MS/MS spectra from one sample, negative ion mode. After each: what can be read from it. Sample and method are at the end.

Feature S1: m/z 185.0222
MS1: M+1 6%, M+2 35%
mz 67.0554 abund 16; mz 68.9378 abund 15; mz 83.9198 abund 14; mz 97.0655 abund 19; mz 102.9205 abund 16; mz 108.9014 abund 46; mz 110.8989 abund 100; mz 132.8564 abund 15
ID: Reads as inorganic or metal-containing ion. Estimated probability 0.65. It comes off at 177 s. CE 35.

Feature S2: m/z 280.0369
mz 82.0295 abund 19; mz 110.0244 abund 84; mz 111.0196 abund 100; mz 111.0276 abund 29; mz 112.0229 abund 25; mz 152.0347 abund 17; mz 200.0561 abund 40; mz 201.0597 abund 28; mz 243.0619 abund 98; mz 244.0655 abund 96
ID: No formula scored well. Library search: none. The spectrum may be mixed. It comes off at 157 s. CE 35.

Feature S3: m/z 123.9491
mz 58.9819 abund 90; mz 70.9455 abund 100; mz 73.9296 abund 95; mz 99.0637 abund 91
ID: Reads as inorganic or metal-containing ion. Estimated probability 0.65. It comes off at 135 s. CE 35.

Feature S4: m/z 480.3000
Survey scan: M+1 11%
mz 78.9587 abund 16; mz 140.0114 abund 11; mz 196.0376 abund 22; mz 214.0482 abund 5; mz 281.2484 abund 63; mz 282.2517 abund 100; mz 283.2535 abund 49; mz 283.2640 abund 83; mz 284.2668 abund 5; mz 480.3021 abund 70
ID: Best ion formula, uncertain: C23H45NO7P-. The selected precursor is its M+2 isotope peak. Estimated probability 0.72. It comes off at 84 s. CE 35.

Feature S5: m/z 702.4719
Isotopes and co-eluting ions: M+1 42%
mz 59.0134 abund 18 = C2H3O2-; mz 149.9762 abund 7; mz 241.1801 abund 9 = C14H25O3-; mz 253.2170 abund 91 = C16H29O2-; mz 255.2327 abund 20 = C16H31O2-; mz 267.1960 abund 29 = C16H27O3-; mz 269.2121 abund 100 = C16H29O3-; mz 281.2480 abund 17 = C18H33O2-; mz 450.2618 abund 11 = C21H41NO7P-; mz 702.4696 abund 39 = C37H69NO9P- precursor
ID: Likely formula C37H70NO9P ([M-H]-, ion C37H69NO9P-). Likely class: Glycerophospholipids. Estimated probability 0.93. It comes off at 83 s. CE 35.

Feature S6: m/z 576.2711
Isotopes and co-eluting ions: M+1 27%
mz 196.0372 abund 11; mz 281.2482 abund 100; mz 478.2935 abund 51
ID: Losses from the precursor: H3PO4 to 478.2935. Candidate ion formulas, none certain: C23H48NO11P2- (74% of fragment height). If C23H48NO11P2-: fragments: 478.2935 C23H45NO7P-, 281.2482 C18H33O2-, 196.0372 C5H11NO5P-. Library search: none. It comes off at 86 s. CE 35.

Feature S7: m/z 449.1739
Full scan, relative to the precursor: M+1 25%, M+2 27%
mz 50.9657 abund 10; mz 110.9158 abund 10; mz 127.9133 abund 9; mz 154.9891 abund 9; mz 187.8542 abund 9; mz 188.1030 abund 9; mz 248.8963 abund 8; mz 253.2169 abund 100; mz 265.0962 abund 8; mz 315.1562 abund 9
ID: Candidate ion formulas, none certain: C24H30ClO6- (29% of fragment height). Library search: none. It comes off at 133 s. CE 35.

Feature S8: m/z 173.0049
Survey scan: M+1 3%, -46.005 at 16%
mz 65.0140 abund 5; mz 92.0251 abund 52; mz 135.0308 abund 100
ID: Composition C5H4ClN4O-; not identified further. The selected precursor is its M+2 isotope peak. Estimated probability 0.92. It comes off at 155 s. CE 35.

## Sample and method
Species: Vibrio cholerae
Acquired on: Thermo Fusion Orbitrap
Strain: N16961 background
Material: bacterial cells
Method: hilic neg
This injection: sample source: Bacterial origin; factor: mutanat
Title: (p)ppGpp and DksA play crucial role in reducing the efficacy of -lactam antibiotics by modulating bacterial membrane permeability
